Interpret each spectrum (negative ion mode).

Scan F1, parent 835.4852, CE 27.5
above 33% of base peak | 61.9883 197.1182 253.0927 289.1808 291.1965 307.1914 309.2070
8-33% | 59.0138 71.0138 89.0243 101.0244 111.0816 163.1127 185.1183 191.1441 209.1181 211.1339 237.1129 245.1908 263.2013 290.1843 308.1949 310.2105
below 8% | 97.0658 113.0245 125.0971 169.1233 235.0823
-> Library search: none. No confident formula. Fragments with one fitting formula: 169.1233 C10H17O2-, 163.1127 C11H15O-, 125.0971 C8H13O-, 113.0245 C5H5O3-, 111.0816 C7H11O-, 101.0244 C4H5O3-, 97.0658 C6H9O-, 89.0243 C3H5O3-, 71.0138 C3H3O2-, 59.0138 C2H3O2-.

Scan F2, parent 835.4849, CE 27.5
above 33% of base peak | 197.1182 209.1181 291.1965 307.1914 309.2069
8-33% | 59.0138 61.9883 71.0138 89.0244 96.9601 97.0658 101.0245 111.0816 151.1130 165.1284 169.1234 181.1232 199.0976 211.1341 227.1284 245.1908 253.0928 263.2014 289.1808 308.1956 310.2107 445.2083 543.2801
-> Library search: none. No confident formula. Fragments with one fitting formula: 169.1234 C10H17O2-, 165.1284 C11H17O-, 151.1130 C10H15O-, 111.0816 C7H11O-, 101.0245 C4H5O3-, 97.0658 C6H9O-, 89.0244 C3H5O3-, 71.0138 C3H3O2-, 59.0138 C2H3O2-.

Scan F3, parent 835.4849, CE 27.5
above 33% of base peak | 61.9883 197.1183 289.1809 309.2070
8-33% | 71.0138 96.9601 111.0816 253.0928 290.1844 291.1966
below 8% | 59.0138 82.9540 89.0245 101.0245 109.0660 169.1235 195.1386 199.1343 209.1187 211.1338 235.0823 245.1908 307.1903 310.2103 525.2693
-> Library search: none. No confident formula. Fragments with one fitting formula: 111.0816 C7H11O-, 109.0660 C7H9O-, 71.0138 C3H3O2-, 59.0138 C2H3O2-.

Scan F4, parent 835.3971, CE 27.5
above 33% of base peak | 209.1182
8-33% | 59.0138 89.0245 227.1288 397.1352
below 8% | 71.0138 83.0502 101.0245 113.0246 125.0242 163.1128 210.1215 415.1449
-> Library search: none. No confident formula. Fragments with one fitting formula: 101.0245 C4H5O3-, 89.0245 C3H5O3-, 83.0502 C5H7O-, 71.0138 C3H3O2-, 59.0138 C2H3O2-.

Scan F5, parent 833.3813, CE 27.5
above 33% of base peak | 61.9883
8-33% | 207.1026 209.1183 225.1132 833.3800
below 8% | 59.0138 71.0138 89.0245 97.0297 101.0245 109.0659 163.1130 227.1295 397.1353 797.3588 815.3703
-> Ion formula probably C39H61O19-. Much of the strong signal is not assigned to this ion.

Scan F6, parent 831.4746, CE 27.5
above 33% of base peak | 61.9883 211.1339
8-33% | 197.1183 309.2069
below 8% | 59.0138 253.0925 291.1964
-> Ion formula probably C42H71O16-. Much of the strong signal is not assigned to this ion.

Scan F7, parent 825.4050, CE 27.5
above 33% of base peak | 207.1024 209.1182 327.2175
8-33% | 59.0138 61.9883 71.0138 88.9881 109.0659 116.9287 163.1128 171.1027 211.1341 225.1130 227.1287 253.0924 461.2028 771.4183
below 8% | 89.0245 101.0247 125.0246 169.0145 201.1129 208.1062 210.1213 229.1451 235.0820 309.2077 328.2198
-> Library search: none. No confident formula. Fragments with one fitting formula: 171.1027 C9H15O3-, 163.1128 C11H15O-, 109.0659 C7H9O-, 101.0247 C4H5O3-, 89.0245 C3H5O3-, 71.0138 C3H3O2-, 59.0138 C2H3O2-.

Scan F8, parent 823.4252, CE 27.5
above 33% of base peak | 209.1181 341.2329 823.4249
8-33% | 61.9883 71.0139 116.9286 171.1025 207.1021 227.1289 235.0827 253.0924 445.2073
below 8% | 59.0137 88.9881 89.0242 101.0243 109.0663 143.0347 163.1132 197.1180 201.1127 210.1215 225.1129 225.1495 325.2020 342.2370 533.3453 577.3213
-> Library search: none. No confident formula. Fragments with one fitting formula: 171.1025 C9H15O3-, 101.0243 C4H5O3-, 71.0139 C3H3O2-, 59.0137 C2H3O2-.

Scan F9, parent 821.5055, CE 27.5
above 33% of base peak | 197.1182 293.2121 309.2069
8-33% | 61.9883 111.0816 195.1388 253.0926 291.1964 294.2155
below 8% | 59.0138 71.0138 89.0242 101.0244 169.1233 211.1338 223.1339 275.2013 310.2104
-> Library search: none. No confident formula. Fragments with one fitting formula: 111.0816 C7H11O-, 101.0244 C4H5O3-, 71.0138 C3H3O2-, 59.0138 C2H3O2-.

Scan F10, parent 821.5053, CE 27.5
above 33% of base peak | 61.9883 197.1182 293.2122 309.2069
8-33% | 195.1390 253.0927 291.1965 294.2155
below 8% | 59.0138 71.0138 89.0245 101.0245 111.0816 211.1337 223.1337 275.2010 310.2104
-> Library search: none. No confident formula. Fragments with one fitting formula: 111.0816 C7H11O-, 101.0245 C4H5O3-, 71.0138 C3H3O2-, 59.0138 C2H3O2-.

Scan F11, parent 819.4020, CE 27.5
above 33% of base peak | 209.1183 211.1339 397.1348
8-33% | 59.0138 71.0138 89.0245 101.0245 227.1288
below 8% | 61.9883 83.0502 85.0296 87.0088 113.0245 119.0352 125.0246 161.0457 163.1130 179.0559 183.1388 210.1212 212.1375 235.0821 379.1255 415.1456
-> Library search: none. No confident formula. Fragments with one fitting formula: 125.0246 C6H5O3-, 113.0245 C5H5O3-, 101.0245 C4H5O3-, 89.0245 C3H5O3-, 87.0088 C3H3O3-, 83.0502 C5H7O-, 71.0138 C3H3O2-, 59.0138 C2H3O2-. Possible markers: 89.0245 (lactate).

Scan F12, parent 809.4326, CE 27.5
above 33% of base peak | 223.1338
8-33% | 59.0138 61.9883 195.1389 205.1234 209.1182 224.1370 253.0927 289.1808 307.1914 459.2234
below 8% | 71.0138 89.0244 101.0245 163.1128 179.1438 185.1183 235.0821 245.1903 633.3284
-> Ion formula probably C42H65O15-.
Annotated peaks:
  59.0138 = C2H3O2-
  71.0138 = C3H3O2-
  101.0245 = C4H5O3-
  179.1438 = C12H19O-
  185.1183 = C10H17O3-
  195.1389 = C12H19O2-
  205.1234 = C13H17O2-
  209.1182 = C12H17O3-
  223.1338 = C13H19O3-
  235.0821 = C9H15O7-
  253.0927 = C9H17O8-
  289.1808 = C18H25O3-
  307.1914 = C18H27O4-
  459.2234 = C22H35O10-
  633.3284 = C34H49O11-

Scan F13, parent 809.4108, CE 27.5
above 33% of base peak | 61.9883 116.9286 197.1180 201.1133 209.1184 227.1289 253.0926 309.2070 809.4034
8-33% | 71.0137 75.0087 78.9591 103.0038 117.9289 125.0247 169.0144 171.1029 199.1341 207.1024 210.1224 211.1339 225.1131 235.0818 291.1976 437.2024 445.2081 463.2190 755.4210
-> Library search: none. No confident formula. Fragments with one fitting formula: 171.1029 C9H15O3-, 125.0247 C6H5O3-, 103.0038 C3H3O4-, 75.0087 C2H3O3-, 71.0137 C3H3O2-.

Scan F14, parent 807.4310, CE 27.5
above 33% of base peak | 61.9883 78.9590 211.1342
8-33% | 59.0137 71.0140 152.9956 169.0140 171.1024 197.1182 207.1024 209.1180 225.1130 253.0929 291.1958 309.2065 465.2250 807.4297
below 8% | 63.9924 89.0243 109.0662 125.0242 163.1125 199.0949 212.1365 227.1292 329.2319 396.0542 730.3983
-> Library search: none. No confident formula. Fragments with one fitting formula: 109.0662 C7H9O-, 71.0140 C3H3O2-, 59.0137 C2H3O2-.

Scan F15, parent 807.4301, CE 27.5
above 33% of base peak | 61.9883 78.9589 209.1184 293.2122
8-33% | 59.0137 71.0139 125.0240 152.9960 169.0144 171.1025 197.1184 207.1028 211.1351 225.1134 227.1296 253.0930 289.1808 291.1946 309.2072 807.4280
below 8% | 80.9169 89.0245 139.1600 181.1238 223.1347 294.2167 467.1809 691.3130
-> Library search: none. No confident formula. Fragments with one fitting formula: 89.0245 C3H5O3-, 71.0139 C3H3O2-, 59.0137 C2H3O2-.

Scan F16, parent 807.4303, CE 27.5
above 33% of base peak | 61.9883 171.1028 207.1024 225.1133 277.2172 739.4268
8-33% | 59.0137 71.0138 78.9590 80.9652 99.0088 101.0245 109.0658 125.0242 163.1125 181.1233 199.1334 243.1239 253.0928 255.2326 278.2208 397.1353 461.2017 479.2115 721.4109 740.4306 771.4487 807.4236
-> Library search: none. No confident formula. Fragments with one fitting formula: 171.1028 C9H15O3-, 125.0242 C6H5O3-, 109.0658 C7H9O-, 101.0245 C4H5O3-, 99.0088 C4H3O3-, 71.0138 C3H3O2-, 59.0137 C2H3O2-.

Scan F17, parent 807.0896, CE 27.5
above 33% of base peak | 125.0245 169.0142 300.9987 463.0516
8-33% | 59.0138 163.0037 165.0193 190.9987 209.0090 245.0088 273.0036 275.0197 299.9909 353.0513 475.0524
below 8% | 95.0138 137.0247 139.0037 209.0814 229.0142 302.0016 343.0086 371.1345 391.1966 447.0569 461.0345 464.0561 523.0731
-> C33H27O24-; most likely C33H28O24 as [M-H]-. No structure assigned.
Annotated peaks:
  59.0138 = C2H3O2-
  95.0138 = C5H3O2-
  125.0245 = C6H5O3-
  137.0247 = C7H5O3-
  165.0193 = C8H5O4-
  169.0142 = C7H5O5-
  209.0090 = C9H5O6-
  209.0814 = C11H13O4-
  275.0197 = C13H7O7-
  353.0513 = C15H13O10-
  447.0569 = C20H15O12-
  463.0516 = C20H15O13-
  475.0524 = C21H15O13-
  523.0731 = C22H19O15-

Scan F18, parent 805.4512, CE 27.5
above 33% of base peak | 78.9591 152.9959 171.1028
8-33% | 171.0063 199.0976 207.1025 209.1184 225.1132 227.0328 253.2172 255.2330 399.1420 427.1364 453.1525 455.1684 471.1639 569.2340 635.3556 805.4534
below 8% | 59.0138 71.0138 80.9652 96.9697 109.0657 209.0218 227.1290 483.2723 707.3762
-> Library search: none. No confident formula. Fragments with one fitting formula: 171.1028 C9H15O3-, 109.0657 C7H9O-.

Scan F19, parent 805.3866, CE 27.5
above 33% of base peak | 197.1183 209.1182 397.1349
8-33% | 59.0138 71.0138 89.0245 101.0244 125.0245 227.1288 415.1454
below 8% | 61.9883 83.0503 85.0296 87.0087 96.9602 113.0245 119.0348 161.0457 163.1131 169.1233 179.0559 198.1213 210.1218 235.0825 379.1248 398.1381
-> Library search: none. No confident formula. Fragments with one fitting formula: 169.1233 C10H17O2-, 125.0245 C6H5O3-, 113.0245 C5H5O3-, 101.0244 C4H5O3-, 89.0245 C3H5O3-, 71.0138 C3H3O2-, 59.0138 C2H3O2-.

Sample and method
Organism listed for the study: Toxicodendron succedaneum
Acquired on: Q Exactive
Data set: Reference metabolome of Toxicodendron succedaneum, several tissues, redundant spectra removed
